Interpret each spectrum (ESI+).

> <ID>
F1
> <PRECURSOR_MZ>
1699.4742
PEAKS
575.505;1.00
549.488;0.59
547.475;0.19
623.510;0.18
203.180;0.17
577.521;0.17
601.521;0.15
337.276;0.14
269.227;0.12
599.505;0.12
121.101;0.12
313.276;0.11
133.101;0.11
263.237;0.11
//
Ion formula C108H196NO12+; adduct and structure open. Another ion of the same compound would help confirm this. Some main peaks are unassigned, so the spectrum may be mixed. Elutes at 1214 s. Collision energy 27.5.

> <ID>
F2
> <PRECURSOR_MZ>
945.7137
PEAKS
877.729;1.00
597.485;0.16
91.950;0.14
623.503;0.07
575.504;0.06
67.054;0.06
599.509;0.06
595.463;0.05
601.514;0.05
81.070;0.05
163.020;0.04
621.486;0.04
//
Ion formula probably C58H98NaO8+. Another ion of the same compound would help confirm this. Elutes at 1219 s. Collision energy 27.5.
Fragment ions: 601.514: C37H70NaO4+; 599.509: C39H67O4+; 595.463: C35H63O7+; 81.070: C6H9+; 67.054: C5H7+

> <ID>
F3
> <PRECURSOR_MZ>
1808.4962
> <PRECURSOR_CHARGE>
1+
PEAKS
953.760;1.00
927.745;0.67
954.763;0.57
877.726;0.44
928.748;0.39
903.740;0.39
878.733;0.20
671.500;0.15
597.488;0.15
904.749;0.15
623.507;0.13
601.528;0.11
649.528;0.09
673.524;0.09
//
Ion formula probably C116H200NaO12+. Another ion of the same compound would help confirm this. Some main peaks are unassigned, so the spectrum may be mixed. Elutes at 1221 s. Collision energy 27.5.

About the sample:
Species: Mus musculus
Mass spectrometer: Thermo Q Exactive Orbitrap
Medium: control diet
Treatment: dimethyl fumarate
Material: blood plasma
Run details: chromatography: Reversed phase; Thermo Acclaim C30 (150 x 2.1mm,3um); sample source: Plasma; diet: ctrl
Dataset: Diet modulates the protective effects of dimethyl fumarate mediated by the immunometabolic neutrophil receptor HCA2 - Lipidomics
